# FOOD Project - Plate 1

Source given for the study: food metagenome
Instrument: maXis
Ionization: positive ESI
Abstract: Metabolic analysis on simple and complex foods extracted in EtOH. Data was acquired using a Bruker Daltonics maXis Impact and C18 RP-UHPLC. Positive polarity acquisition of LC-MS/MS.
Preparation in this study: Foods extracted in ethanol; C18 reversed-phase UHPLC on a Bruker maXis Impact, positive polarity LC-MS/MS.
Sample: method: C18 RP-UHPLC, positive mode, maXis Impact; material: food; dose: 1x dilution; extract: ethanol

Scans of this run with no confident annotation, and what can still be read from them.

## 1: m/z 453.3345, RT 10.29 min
strong (>30%): 187.0370 [C9H8NaO3+]
medium (5-30%): 453.3350 [precursor] 188.0404
weak (<5%): 205.0471
Annotation: Best ion formula, uncertain: C28H46NaO3+. Confidence 0.58.
Candidates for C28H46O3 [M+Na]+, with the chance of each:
  Cc1c(O)cc2c(c1C=O)OC(C)(CCCC(C)CCCC(C)CCCC(C)C)CC2, p=11%
  Cc1cc(O)c(C=O)c2c1OC(C)(CCCC(C)CCCC(C)CCCC(C)C)CC2, p=10%
  CC(=O)c1c(O)ccc2c1OC(C)(CCCC(C)CCCC(C)CCCC(C)C)CC2, p=6%
  CC(=O)c1cc2c(cc1O)OC(C)(CCCC(C)CCCC(C)CCCC(C)C)CC2, p=4%
  something else, p=69%

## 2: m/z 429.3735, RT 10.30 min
strong (>30%): 165.0912 [C10H13O2+] 167.0706
medium (5-30%): 151.0760 [C9H11O2+] 177.0919 [C11H13O2+] 191.1073 [C12H15O2+] 429.3728 [precursor] 163.1127 [C11H15O+] 205.1233 [C13H17O2+] 166.0945 207.1018 165.0554 149.0956 [C10H13O+] 219.1392 193.0868 137.0594 [C8H9O2+] 179.0709 189.0906 [C12H13O2+] 233.1545 [C15H21O2+] 175.1123 [C12H15O+] 203.1082 217.1228 [C14H17O2+] 137.0971 [C9H13O+] 175.0759 [C11H11O2+] 179.1065 [C11H15O2+] 135.0822
weak (<5%): 177.1283 [C12H17O+] 221.1190 139.0751 [C8H11O2+]
Annotation: Best ion formula, uncertain: C29H49O2+. Confidence 0.58.
Candidates, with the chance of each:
  Cc1c(C)c2c(c(C)c1O)C=CC(C)(CCCC(C)CCCC(C)CCCC(C)C)O2 as [M+H]+, p=30%
  Tocopherylquinone, CC1=C(C)C(=O)C(CCC(C)(O)CCCC(C)CCCC(C)CCCC(C)C)=C(C)C1=O as [M+H-H2O]+, p=7%
  something else, p=63%

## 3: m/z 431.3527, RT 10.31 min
strong (>30%): 165.0915 [C10H13O2+] 167.0709 [C9H11O3+]
medium (5-30%): 151.0756 [C9H11O2+] 177.0909 [C11H13O2+] 205.1240 191.1061 [C12H15O2+] 166.0952 163.1116 [C11H15O+] 165.0545 [C9H9O3+] 429.3735 149.0966 [C10H13O+] 219.1366 207.1010 [C12H15O3+] 431.3539 [precursor] 193.0862 [C11H13O3+] 137.0606 [C8H9O2+] 179.1067 [C11H15O2+] 189.0902 [C12H13O2+] 175.1123 [C12H15O+] 179.0713 [C10H11O3+] 201.1261 217.1222 [C14H17O2+]
weak (<5%): 137.0951 233.1515 161.0612 139.0761 159.1179 247.1698
Annotation: Best ion formula, uncertain: C28H47O3+. A better scan would help confirm this. Confidence 0.70.
Candidates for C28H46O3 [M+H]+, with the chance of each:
  CC1=C(C)C2=C(CCC(C)(CCCC(C)CCCC(C)CCCC(C)C)O2)C(=O)C1=O, p=7%
  CC(=CCC1=C(O)C(C)=C(C)C(=O)C1=O)CCCC(C)CCCC(C)CCCC(C)C, p=4%
  Cc1c(O)cc2c(c1C)OC(C)(CCCC(C)CCCC(C)CCCC(C)C)CC2=O, p=3%
  something else, p=86%

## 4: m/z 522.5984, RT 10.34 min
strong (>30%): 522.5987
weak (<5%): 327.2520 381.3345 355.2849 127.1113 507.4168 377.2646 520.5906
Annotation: Composition C36H76N+; not identified further. A better scan would help confirm this.

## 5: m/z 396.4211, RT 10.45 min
strong (>30%): 396.4208 [precursor]
medium (5-30%): 172.1700 [C10H22NO+]
weak (<5%): 200.2030 144.1390 [C8H18NO+] 256.2646 [C16H34NO+] 284.2985 228.2324 [C14H30NO+] 173.1760 197.2011 102.0894 298.3146 116.1077 [C6H14NO+]
Annotation: [M+H]+ of C26H53NO; a weak lead is N-octyloctadecanamide, CCCCCCCCCCCCCCCCCC(=O)NCCCCCCCC or something close to it. Confidence 0.52.
Candidates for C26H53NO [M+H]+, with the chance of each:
  N-octyloctadecanamide, CCCCCCCCCCCCCCCCCC(=O)NCCCCCCCC, p=13%
  N-hexadecyldecanamide, CCCCCCCCCCCCCCCCNC(=O)CCCCCCCCC, p=12%
  16-methyl-N-octylheptadecanamide, CCCCCCCCNC(=O)CCCCCCCCCCCCCCC(C)C, p=7%
  N,N-dioctyldecanamide, CCCCCCCCCC(=O)N(CCCCCCCC)CCCCCCCC, p=4%
  something else, p=64%

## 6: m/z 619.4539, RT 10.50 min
strong (>30%): 619.4546 [precursor] 439.3784 [C27H51O4+] 381.3012 [C23H41O4+] 540.0090 399.3119 [C23H43O5+] 421.2945 257.2123 [C15H29O3+]
medium (5-30%): 209.1155 [C10H18NaO3+] 440.3845 183.1743 [C12H23O+] 477.9887 558.0142 382.3055 125.0970 [C8H13O+] 411.3477 [C25H47O4+] 400.3140 447.3040 109.1013 [C8H13+] 461.3665 199.1333 [C11H19O3+] 415.9692 419.2740 393.9672 475.9973 183.0997 [C8H16NaO3+] 258.2198 422.2976 97.1013 [C7H13+]
Annotation: Best ion formula, uncertain: C35H64NaO7+.

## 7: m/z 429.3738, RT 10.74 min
strong (>30%): 165.0914 [C10H13O2+]
medium (5-30%): 205.1236 177.0914 [C11H13O2+] 429.3734 [precursor] 163.1120 [C11H15O+] 191.1082 149.0969 [C10H13O+] 166.0944 164.0834 219.1372 [C14H19O2+] 137.0969 [C9H13O+]
weak (<5%): 233.1546 [C15H21O2+] 135.0805 [C9H11O+] 175.1129 201.1277 187.1138 289.2145 275.2040 261.1852 139.0756 109.1010 220.1430 189.1291 177.1278 192.1102 159.1183 173.0962 151.0766
Annotation: Ion C29H49O2+, likely [M+H]+ of C29H48O2; structure open. Confidence 0.74.
Candidates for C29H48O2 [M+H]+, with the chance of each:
  C=C(C)CCCC(C)CCCC(C)CCCC1(C)CCc2c(C)c(O)c(C)c(C)c2O1, p=30%
  C=C(C)C(CCC(C)CCCC(C)C)CCC1(C)CCc2c(C)c(O)c(C)c(C)c2O1, p=3%
  something else, p=67%

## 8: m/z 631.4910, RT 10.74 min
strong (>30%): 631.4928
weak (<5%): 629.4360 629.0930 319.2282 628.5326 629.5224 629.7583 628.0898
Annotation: Composition C37H68NaO6+; not identified further. A better scan would help confirm this.

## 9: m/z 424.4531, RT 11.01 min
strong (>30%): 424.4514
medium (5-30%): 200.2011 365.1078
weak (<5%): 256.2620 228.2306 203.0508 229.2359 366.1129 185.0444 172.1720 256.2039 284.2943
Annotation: Best ion formula, uncertain: C28H58NO+. A better scan would help confirm this.

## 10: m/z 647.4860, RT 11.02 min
strong (>30%): 647.4871 [precursor] 467.4097 [C29H55O4+] 421.2931 [C23H42NaO5+] 409.3331 [C25H45O4+]
medium (5-30%): 381.3018 [C23H41O4+] 468.4114 257.2124 285.2435 [C17H33O3+] 447.3082 [C25H44NaO5+] 399.3111 [C23H43O5+] 449.3211 183.1746 [C12H23O+] 183.1003 [C8H16NaO3+] 125.0965 [C8H13O+] 489.3886 209.1170 [C12H17O3+] 427.3438 [C25H47O5+] 199.1327 [C11H19O3+] 211.2036 422.2960 410.3320 97.1002 382.3015 450.3266 258.2155 419.2787 [C23H40NaO5+] 425.3279 [C25H45O5+]
weak (<5%): 109.1016 [C8H13+]
Annotation: Best ion formula, uncertain: C37H68NaO7+.

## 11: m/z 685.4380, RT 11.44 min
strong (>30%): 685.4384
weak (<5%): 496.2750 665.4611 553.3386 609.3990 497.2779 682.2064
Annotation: Best ion formula, uncertain: C42H63NaO4P+. Another ion of the same compound would help confirm this.

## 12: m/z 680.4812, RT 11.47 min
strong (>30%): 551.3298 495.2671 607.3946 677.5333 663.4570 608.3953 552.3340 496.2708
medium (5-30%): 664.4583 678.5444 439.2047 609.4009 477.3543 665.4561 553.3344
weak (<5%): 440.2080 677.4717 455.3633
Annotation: Tentatively Tris(2,4-di-tert-butylphenyl)phosphate, CC(C)(C)c1ccc(OP(=O)(Oc2ccc(C(C)(C)C)cc2C(C)(C)C)Oc2ccc(C(C)(C)C)cc2C(C)(C)C)c(C(C)(C)C)c1 (C42H63O4P, [M+NH4]+).

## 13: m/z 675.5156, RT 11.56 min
strong (>30%): 675.5192 [precursor]
medium (5-30%): 209.1155 [C10H18NaO3+] 467.4117 [C29H55O4+] 447.3086 [C25H44NaO5+] 475.3409 [C27H48NaO5+] 449.3224 [C25H46NaO5+] 468.4136 409.3295 [C23H46NaO4+] 183.1760
weak (<5%): 477.3524 448.3103 425.3283 489.3930 210.1173 211.1285 123.1166 [C9H15+] 476.3395 257.2102 437.3647 [C27H49O4+] 153.1283 [C10H17O+] 211.2051 [C14H27O+] 453.3619 455.3680 95.0828 447.2632 427.3394 [C23H48NaO5+] 285.2448 109.1024
Annotation: Best ion formula, uncertain: C39H72NaO7+.

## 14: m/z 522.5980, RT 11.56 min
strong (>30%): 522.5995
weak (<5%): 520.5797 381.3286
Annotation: Best ion formula, uncertain: C36H76N+.
